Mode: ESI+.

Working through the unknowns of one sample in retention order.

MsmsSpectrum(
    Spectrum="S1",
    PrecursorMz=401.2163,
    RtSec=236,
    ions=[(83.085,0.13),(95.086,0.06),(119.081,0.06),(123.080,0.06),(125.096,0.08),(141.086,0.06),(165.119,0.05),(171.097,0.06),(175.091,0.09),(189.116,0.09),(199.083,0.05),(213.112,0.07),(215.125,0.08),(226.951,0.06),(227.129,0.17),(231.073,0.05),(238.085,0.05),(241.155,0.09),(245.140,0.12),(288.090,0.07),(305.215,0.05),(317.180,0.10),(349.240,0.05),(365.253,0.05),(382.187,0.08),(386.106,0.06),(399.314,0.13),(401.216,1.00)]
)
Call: Best ion formula, uncertain: C20H33O8+. This scan alone may not settle the call.

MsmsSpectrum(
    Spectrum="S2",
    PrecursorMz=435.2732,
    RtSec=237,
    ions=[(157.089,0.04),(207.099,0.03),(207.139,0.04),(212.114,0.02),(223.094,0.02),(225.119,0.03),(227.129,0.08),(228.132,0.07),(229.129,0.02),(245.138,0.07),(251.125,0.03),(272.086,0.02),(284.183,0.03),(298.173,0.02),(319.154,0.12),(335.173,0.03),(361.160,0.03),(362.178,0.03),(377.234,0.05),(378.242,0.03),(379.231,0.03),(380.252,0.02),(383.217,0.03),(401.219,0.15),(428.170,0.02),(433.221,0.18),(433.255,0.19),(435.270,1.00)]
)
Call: Best ion formula, uncertain: C25H39O6+. This scan alone may not settle the call.

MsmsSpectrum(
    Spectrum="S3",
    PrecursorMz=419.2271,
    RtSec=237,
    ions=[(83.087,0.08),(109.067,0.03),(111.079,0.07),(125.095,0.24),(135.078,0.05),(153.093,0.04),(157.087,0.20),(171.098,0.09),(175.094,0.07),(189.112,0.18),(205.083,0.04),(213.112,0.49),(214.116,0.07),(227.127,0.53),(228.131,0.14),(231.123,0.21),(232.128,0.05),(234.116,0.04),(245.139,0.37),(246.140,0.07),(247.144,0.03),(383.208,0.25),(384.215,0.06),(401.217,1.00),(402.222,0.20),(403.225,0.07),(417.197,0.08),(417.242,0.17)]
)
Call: Best ion formula, uncertain: C21H31N4O5+. This scan alone may not settle the call.
Assigned peaks: m/z 111.079 C7H11O+; m/z 227.127 C12H19O4+ (loss of C9H12N4O); m/z 245.139 C13H17N4O+ (loss of C8H14O4); m/z 383.208 C21H27N4O3+ (loss of 2 H2O); m/z 401.217 C21H29N4O4+ (loss of H2O)

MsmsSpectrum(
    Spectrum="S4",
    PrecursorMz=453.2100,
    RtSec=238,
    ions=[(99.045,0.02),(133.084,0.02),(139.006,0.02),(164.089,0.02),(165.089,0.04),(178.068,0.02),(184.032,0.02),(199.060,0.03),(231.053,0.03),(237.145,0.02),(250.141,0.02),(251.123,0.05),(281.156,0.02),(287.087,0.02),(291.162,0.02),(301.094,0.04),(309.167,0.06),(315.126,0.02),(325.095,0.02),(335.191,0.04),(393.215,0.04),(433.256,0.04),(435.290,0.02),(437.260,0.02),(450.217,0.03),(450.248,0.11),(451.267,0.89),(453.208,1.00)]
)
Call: Best ion formula, uncertain: C21H34NaO9+. Another ion of the same compound would help confirm this.

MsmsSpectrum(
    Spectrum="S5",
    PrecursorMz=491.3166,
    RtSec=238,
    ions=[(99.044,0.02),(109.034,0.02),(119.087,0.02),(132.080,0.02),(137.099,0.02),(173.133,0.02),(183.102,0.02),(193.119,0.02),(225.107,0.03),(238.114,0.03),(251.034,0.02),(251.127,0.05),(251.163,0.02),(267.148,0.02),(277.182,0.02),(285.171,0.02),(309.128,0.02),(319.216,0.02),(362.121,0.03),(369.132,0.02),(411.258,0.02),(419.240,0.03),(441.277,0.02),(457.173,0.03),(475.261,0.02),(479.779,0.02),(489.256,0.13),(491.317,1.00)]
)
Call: By mass alone: 132.080 C9H10N+, 99.044 C5H7O2+. Formula: undetermined. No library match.

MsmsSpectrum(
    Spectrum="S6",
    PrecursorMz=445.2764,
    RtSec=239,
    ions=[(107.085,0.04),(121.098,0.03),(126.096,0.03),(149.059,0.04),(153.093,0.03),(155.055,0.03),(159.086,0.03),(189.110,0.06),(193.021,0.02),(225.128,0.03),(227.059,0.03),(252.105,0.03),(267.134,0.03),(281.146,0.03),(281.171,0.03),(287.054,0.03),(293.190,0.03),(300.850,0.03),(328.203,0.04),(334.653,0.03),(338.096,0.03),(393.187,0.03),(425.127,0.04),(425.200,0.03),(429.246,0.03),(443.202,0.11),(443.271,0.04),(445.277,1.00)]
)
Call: By mass alone: 107.085 C8H11+. Formula: undetermined. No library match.

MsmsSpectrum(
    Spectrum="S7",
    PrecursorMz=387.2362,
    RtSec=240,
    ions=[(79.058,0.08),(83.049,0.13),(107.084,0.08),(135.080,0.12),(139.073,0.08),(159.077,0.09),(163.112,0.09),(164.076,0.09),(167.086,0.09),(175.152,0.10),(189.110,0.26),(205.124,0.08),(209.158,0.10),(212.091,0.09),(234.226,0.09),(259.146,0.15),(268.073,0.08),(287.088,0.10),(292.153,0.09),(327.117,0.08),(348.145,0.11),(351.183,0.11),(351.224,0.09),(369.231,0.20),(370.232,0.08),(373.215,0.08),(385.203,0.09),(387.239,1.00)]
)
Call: Best ion formula, uncertain: C20H35O7+. This scan alone may not settle the call.

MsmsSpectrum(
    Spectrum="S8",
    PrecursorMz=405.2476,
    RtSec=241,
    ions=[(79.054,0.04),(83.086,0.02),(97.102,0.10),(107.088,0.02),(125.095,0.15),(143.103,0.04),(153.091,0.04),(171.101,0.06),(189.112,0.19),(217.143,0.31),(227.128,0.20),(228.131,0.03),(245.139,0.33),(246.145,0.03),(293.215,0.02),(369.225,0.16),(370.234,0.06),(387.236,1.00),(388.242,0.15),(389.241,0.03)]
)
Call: Best ion formula, uncertain: C20H37O8+.
Assigned peaks: m/z 79.054 C6H7+; m/z 97.102 C7H13+; m/z 153.091 C9H13O2+; m/z 171.101 C9H15O3+; m/z 189.112 C9H17O4+; m/z 217.143 C11H21O4+ (loss of C9H16O4); m/z 369.225 C20H33O6+ (loss of 2 H2O); m/z 387.236 C20H35O7+ (loss of H2O)

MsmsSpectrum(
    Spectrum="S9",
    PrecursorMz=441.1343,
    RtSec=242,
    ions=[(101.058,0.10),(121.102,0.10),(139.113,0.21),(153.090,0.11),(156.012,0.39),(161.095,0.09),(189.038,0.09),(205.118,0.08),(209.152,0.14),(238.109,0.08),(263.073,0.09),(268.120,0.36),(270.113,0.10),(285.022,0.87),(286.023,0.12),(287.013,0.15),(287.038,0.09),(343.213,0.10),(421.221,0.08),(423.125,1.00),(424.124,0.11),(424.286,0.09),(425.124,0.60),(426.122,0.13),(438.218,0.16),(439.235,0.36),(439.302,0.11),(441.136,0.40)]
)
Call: Best ion formula, uncertain: C19H26ClN4O4S+.
Assigned peaks: m/z 156.012 C6H6NO2S+; m/z 205.118 C8H17N2O4+; m/z 263.073 C14H15O3S+ (loss of C5H11ClN4O); m/z 268.120 C13H19ClN3O+ (loss of C6H7NO3S); m/z 285.022 C12H12ClNO3S+•; m/z 287.013 C12H12ClO4S+ (loss of C7H14N4); m/z 423.125 C19H24ClN4O3S+ (loss of H2O); m/z 441.136 C19H26ClN4O4S+ precursor

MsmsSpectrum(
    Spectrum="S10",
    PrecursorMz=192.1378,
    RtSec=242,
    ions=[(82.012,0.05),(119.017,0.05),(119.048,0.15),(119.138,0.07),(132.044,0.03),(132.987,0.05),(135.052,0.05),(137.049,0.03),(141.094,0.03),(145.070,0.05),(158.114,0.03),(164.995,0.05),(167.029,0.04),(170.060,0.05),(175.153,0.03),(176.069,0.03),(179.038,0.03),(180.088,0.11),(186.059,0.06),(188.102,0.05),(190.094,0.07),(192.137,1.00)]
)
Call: The ion is C12H18NO+. This scan alone may not settle the call.

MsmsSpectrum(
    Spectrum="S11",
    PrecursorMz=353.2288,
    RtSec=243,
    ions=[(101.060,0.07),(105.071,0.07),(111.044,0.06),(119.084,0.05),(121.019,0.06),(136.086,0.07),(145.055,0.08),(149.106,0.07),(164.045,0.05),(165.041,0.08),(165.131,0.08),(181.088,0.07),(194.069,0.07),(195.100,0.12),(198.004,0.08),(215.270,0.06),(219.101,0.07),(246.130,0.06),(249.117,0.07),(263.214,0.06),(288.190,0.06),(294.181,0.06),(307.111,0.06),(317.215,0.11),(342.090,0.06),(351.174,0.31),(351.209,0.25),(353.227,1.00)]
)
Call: By mass alone: 136.086 C7H10N3+, 111.044 C6H7O2+. Formula: undetermined. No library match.

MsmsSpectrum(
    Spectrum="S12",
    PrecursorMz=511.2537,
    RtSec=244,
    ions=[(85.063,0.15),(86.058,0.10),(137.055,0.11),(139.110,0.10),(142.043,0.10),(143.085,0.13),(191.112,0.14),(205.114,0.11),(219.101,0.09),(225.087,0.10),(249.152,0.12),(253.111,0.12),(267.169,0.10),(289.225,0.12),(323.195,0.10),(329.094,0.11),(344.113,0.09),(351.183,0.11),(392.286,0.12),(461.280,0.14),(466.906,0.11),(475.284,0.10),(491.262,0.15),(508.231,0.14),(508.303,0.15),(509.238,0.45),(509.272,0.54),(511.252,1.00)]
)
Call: Best ion formula, uncertain: C24H40NaO10+. Another ion of the same compound would help confirm this.

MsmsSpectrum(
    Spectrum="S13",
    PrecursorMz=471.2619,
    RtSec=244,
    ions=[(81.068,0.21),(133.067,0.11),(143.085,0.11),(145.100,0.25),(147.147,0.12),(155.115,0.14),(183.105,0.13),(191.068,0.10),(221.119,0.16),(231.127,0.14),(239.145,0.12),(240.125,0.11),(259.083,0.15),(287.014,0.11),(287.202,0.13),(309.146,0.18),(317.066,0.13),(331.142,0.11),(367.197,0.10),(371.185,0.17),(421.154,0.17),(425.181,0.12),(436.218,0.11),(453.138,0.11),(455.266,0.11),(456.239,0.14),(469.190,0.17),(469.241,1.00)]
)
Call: By mass alone: 145.100 C11H13+, 143.085 C11H11+. Formula: undetermined. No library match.

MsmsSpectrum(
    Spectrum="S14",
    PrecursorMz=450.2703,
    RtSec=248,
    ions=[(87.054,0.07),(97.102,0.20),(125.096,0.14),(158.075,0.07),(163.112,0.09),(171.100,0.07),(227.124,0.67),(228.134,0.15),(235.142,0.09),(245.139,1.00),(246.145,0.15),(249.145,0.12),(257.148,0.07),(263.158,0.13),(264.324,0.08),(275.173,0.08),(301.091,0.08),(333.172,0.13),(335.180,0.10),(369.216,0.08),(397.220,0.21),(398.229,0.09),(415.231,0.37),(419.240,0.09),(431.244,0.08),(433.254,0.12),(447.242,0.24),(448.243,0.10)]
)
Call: Best ion formula, uncertain: C21H40NO9+.
Assigned peaks: m/z 125.096 C8H13O+; m/z 163.112 C11H15O+; m/z 245.139 C12H21O5+; m/z 397.220 C21H33O7+ (loss of 2 H2O + NH3); m/z 415.231 C21H35O8+ (loss of H2O + NH3)

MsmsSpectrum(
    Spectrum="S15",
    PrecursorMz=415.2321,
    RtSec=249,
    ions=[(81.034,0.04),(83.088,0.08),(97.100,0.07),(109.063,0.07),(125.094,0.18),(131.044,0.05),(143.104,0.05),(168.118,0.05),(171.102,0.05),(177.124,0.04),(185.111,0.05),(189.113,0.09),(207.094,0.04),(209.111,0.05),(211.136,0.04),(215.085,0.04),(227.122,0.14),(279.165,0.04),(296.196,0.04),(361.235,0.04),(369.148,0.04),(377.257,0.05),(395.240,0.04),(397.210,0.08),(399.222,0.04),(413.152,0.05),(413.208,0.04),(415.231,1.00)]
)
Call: Best ion formula, uncertain: C21H35O8+. This scan alone may not settle the call.

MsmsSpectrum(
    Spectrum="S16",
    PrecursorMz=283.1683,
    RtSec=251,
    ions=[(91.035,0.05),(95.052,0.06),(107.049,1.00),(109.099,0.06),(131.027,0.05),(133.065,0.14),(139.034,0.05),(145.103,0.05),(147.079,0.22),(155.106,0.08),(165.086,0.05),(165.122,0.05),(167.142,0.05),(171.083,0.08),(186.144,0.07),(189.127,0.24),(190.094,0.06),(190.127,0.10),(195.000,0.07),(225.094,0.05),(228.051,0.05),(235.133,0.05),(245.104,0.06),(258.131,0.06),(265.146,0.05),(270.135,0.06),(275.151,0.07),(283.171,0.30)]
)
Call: C19H23O2+; most likely C19H22O2 as [M+H]+. No structure assigned. This scan alone may not settle the call.
Assigned peaks: m/z 107.049 C7H7O+ (loss of C12H16O); m/z 133.065 C9H9O+ (loss of C10H14O); m/z 147.079 C10H11O+ (loss of C9H12O); m/z 155.106 C9H15O2+ (loss of C10H8); m/z 167.142 C11H19O+ (loss of C8H4O); m/z 189.127 C13H17O+ (loss of C6H6O); m/z 283.171 C19H23O2+ precursor

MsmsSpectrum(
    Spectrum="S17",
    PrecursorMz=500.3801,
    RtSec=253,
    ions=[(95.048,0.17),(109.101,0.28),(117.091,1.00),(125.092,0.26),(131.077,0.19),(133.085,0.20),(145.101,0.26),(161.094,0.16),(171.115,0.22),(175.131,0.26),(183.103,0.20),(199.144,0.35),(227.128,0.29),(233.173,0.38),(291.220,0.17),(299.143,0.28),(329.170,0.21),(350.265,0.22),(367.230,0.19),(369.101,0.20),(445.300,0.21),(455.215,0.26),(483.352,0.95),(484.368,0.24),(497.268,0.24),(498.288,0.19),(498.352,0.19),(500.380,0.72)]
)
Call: Best ion formula, uncertain: C24H54NO9+. This scan alone may not settle the call.

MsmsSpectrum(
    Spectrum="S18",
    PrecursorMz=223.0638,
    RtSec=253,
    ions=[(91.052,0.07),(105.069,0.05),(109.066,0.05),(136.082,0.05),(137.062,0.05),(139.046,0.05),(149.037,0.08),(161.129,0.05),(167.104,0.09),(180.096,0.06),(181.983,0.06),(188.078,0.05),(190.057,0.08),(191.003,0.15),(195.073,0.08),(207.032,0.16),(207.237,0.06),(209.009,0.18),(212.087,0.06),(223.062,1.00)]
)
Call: Reads as siloxane background ion. This scan alone may not settle the call.

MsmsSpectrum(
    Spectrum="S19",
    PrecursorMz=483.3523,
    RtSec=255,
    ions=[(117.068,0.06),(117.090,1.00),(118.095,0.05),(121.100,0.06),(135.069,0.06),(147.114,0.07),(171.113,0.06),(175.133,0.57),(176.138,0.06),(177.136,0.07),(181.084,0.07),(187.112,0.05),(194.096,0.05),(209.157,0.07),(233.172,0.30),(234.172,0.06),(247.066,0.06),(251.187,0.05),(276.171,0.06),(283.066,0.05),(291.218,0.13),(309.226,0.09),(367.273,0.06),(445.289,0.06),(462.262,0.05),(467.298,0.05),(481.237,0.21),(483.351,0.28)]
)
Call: [M+H]+ of C24H50O9, probably PPG (8), CC(O)COC(C)COC(C)COC(C)COC(C)COC(C)COC(C)COC(C)CO.
Assigned peaks: m/z 117.090 C6H13O2+; m/z 121.100 C9H13+; m/z 175.133 C9H19O3+; m/z 309.226 C15H33O6+ (loss of C9H18O3); m/z 483.351 C24H51O9+ precursor
Chance of each structure for C24H50O9 [M+H]+: PPG (8), CC(O)COC(C)COC(C)COC(C)COC(C)COC(C)COC(C)COC(C)CO, p=0.83; CC(O)COC(C)COC(C)COC(C)COCC(C)OCC(C)OCC(C)OCC(C)O, p=0.04; none of these, p=0.13
